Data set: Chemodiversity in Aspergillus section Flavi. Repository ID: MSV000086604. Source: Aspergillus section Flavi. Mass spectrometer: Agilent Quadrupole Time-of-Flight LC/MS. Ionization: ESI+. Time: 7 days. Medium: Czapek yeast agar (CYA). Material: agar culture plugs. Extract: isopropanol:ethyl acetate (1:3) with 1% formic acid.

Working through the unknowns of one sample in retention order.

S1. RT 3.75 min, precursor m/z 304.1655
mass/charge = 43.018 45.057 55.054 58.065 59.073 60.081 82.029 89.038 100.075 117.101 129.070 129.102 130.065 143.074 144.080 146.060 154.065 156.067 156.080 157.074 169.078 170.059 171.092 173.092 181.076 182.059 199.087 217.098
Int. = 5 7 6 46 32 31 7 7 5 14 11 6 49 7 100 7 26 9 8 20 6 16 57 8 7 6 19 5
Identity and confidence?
Ion formula C16H22N3O3+; adduct and structure open. A better scan would help confirm this.
Peak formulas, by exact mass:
m/z 173.092 C7H13N2O3+
m/z 171.092 C11H11N2+
m/z 170.059 C11H8NO+
m/z 156.080 C11H10N+
m/z 154.065 C11H8N+
m/z 146.060 C9H8NO+
m/z 144.080 C10H10N+
m/z 130.065 C9H8N+
m/z 129.102 C6H13N2O+
m/z 129.070 C10H9+
m/z 117.101 C5H13N2O+
m/z 100.075 C5H10NO+
m/z 89.038 C7H5+
m/z 82.029 C4H4NO+
m/z 60.081 C3H10N+
m/z 58.065 C3H8N+
m/z 55.054 C4H7+
m/z 43.018 C2H3O+
Structure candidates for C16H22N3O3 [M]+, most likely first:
C[N+](C)(C)CC(=O)NC(Cc1c[nH]c2ccccc12)C(=O)O (in silico), p=0.20
something else, p=0.80

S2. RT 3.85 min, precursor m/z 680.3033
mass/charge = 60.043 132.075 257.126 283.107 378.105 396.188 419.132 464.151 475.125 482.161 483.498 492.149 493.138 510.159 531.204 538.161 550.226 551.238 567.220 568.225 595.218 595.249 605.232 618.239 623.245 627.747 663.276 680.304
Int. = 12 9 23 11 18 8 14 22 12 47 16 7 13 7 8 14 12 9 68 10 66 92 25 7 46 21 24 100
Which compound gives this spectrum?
Neutral losses: NH3 to 663.276. No formula scored well. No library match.

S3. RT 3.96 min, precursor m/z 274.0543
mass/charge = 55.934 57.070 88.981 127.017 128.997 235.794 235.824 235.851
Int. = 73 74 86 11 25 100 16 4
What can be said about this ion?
Ion formula C9H9N5NaO4+; adduct and structure open. This ion alone may not settle the call. Some main peaks are unassigned, so the spectrum may be mixed.

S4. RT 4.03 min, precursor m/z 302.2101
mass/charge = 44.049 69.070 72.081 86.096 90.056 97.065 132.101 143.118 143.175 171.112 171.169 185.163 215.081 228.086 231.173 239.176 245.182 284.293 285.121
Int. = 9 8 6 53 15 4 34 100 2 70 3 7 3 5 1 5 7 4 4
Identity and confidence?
Low-mass fragments fit 86.096 C5H12N+, 72.081 C4H10N+, 69.070 C5H9+, 44.049 C2H6N+. Commonly read as 86.096 (leucine or isoleucine immonium), though other structures fit. No formula scored well. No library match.

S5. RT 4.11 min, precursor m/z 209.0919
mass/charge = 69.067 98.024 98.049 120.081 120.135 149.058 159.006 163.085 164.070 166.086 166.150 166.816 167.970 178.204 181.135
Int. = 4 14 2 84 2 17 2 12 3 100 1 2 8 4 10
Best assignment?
Likely N-carbamoylphenylalanine, NC(=O)NC(Cc1ccccc1)C(=O)O (C10H12N2O3, [M+H]+).
Peak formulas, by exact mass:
m/z 166.086 C9H12NO2+ loss of HNCO
m/z 149.058 C9H9O2+ (*C(Cc1ccccc1)C(=O)O)
m/z 120.081 C8H10N+ phenylalanine immonium
m/z 98.024 C4H4NO2+
Structure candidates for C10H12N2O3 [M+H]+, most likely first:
N-carbamoylphenylalanine, NC(=O)NC(Cc1ccccc1)C(=O)O, p=0.73
something else, p=0.27

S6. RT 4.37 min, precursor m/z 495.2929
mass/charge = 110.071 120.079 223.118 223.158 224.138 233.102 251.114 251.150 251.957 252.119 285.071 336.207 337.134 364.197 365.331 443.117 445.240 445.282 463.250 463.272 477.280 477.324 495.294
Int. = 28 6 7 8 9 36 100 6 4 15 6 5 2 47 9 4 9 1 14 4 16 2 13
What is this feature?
Tentative composition C23H39N6O6+.
Peak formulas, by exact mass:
m/z 495.294 precursor
m/z 477.280 C23H37N6O5+ loss of H2O
m/z 364.197 C17H26N5O4+
m/z 336.207 C21H26N3O+
m/z 251.150 C12H19N4O2+
m/z 224.138 C11H18N3O2+
m/z 223.118 C10H15N4O2+
m/z 110.071 C5H8N3+
Structure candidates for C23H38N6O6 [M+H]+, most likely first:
CC(C)CC(NC(=O)C(CC(C)C)NC(=O)C(Cc1cnc[nH]1)NC(=O)C1CC(O)CN1)C(=O)O (in silico), p=0.18
something else, p=0.82

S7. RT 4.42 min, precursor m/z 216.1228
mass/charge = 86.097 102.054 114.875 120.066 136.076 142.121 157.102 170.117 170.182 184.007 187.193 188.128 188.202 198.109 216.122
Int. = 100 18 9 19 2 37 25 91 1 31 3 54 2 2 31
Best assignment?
Ion formula C10H18NO4+; adduct and structure open. A better scan would help confirm this.
Peak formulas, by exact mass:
m/z 216.122 precursor
m/z 188.128 C9H18NO3+ loss of CO
m/z 170.117 C9H16NO2+ loss of CH2O2
m/z 102.054 C4H8NO2+
m/z 86.097 C5H12N+

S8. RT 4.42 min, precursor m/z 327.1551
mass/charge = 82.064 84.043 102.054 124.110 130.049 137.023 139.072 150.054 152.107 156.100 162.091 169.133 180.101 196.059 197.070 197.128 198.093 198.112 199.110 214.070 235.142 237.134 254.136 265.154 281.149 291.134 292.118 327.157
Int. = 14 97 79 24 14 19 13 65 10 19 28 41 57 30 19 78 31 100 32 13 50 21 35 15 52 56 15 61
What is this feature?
Neutral losses: H2O + NH3 to 292.118, 2 H2O to 291.134, CH2O2 to 281.149, C5H7NO3 to 198.112. Low-mass fragments fit 130.049 C5H8NO3+, 102.054 C4H8NO2+. No formula scored well. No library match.

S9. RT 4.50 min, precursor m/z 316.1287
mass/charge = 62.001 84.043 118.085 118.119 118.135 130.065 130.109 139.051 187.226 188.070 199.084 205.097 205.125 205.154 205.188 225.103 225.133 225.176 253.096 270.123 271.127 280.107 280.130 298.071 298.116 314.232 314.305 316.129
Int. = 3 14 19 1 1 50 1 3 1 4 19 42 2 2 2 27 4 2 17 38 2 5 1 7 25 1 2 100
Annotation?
C16H18N3O4+; most likely C16H17N3O4 as [M+H]+. No structure assigned. Class: Carboxylic acids and derivatives.
Peak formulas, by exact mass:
m/z 316.129 precursor
m/z 298.116 C16H16N3O3+ loss of H2O
m/z 280.107 C16H14N3O2+ loss of 2 H2O
m/z 270.123 C15H16N3O2+ loss of CH2O2
m/z 253.096 C15H13N2O2+ loss of CH5NO2
m/z 205.097 C11H13N2O2+
m/z 199.084 C9H13NO4+•
m/z 188.070 C11H10NO2+
m/z 139.051 C6H7N2O2+
m/z 130.065 C9H8N+
m/z 118.085 C5H12NO2+
Structure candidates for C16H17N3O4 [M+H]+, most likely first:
PyroGlu-Trp, O=C1CCC(C(=O)NC(Cc2c[nH]c3ccccc23)C(=O)O)N1, p=0.19
something else, p=0.81

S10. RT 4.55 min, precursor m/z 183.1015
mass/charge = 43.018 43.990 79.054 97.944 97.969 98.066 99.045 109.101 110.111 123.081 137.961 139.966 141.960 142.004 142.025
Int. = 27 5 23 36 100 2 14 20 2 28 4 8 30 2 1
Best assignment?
Tentative composition C10H15O3+. Some main peaks are unassigned, so the spectrum may be mixed.

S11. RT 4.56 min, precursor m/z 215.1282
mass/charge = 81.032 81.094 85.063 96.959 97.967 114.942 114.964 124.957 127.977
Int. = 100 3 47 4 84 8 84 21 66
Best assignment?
Tentative composition C11H19O4+. A better scan would help confirm this. Some main peaks are unassigned, so the spectrum may be mixed.

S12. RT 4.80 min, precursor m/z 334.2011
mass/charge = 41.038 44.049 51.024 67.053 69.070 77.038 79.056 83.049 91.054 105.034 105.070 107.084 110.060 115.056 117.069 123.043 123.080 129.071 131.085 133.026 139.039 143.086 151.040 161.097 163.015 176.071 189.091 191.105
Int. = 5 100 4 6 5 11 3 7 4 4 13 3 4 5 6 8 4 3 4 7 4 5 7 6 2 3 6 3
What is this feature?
C19H28NO4+; most likely C19H27NO4 as [M+H]+. No structure assigned.
Peak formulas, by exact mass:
m/z 189.091 C12H13O2+
m/z 123.080 C8H11O+
m/z 123.043 C7H7O2+
m/z 117.069 C9H9+
m/z 105.070 C8H9+
m/z 105.034 C7H5O+
m/z 91.054 C7H7+
m/z 83.049 C5H7O+
m/z 77.038 C6H5+
m/z 69.070 C5H9+
m/z 67.053 C5H7+
m/z 44.049 C2H6N+
m/z 41.038 C3H5+

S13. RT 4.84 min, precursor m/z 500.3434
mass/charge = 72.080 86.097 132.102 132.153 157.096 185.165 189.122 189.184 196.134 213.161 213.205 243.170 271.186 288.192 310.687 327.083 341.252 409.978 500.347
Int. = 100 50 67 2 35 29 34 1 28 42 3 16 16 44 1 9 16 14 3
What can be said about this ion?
Low-mass fragments fit 86.097 C5H12N+, 72.080 C4H10N+. Commonly read as 86.097 (leucine or isoleucine immonium), though other structures fit. No formula scored well. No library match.

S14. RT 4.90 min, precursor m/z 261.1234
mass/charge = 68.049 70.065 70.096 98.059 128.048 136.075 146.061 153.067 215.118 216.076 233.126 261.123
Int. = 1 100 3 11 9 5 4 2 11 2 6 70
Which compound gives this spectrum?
Tentatively cyclo(tyrosyl-prolyl), O=C1NC(Cc2ccc(O)cc2)C(=O)N2CCCC12 or a related isomer (C14H16N2O3, [M+H]+). Class: Carboxylic acids and derivatives.
Peak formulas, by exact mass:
m/z 261.123 precursor
m/z 215.118 C13H15N2O+ loss of CH2O2
m/z 136.075 C8H10NO+
m/z 128.048 C9H6N+
m/z 98.059 C5H8NO+
m/z 70.065 C4H8N+
Structure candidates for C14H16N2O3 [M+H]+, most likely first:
cyclo(tyrosyl-prolyl), O=C1NC(Cc2ccc(O)cc2)C(=O)N2CCCC12, p=0.52
something else, p=0.48

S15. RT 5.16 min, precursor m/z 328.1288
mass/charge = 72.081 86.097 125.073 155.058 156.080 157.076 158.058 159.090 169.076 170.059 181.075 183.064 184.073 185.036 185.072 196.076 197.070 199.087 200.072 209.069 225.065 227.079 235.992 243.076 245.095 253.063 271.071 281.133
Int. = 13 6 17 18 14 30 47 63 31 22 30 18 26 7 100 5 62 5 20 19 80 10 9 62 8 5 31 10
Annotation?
Low-mass fragments fit 159.090 C10H11N2+, 157.076 C10H9N2+, 156.080 C11H10N+, 72.081 C4H10N+. Commonly read as 159.090 (tryptophan immonium), though other structures fit. No formula scored well. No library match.

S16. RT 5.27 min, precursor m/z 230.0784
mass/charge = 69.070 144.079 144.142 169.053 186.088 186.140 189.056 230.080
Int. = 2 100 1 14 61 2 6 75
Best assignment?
Neutral losses: CO2 to 186.088, C3H2O3 to 144.079. No formula scored well. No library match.

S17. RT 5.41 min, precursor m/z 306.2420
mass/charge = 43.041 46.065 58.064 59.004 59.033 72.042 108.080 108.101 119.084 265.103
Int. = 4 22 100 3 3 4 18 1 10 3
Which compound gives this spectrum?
Tentative composition C19H32NO2+.
Peak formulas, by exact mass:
m/z 108.080 C7H10N+
m/z 58.064 C3H8N+
m/z 46.065 C2H8N+

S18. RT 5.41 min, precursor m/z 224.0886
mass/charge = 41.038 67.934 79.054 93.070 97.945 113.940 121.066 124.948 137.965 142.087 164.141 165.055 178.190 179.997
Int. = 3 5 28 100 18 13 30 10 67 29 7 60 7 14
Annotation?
Low-mass fragments fit 93.070 C7H9+, 79.054 C6H7+. No formula scored well. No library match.

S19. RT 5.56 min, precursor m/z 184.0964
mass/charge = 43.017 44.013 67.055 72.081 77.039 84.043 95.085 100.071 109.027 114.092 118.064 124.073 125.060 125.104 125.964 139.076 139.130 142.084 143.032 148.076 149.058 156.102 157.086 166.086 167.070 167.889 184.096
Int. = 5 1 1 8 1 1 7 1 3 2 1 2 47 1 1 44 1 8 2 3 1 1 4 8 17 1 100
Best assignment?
C9H14NO3+; most likely C9H13NO3 as [M+H]+. No structure assigned.
Peak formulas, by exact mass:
m/z 184.096 precursor
m/z 167.070 C9H11O3+ loss of NH3
m/z 166.086 C9H12NO2+ loss of H2O
m/z 157.086 C8H13O3+ loss of HCN
m/z 148.076 C9H10NO+ loss of 2 H2O
m/z 139.076 C8H11O2+ loss of CH3NO
m/z 125.060 C7H9O2+ loss of C2H5NO
m/z 95.085 C7H11+ loss of C2H3NO3
m/z 72.081 C4H10N+
m/z 43.017 C2H3O+
Structure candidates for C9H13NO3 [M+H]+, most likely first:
3-Aipta, CC(=O)C1=C(O)C(C(C)C)NC1=O, p=0.15
something else, p=0.85
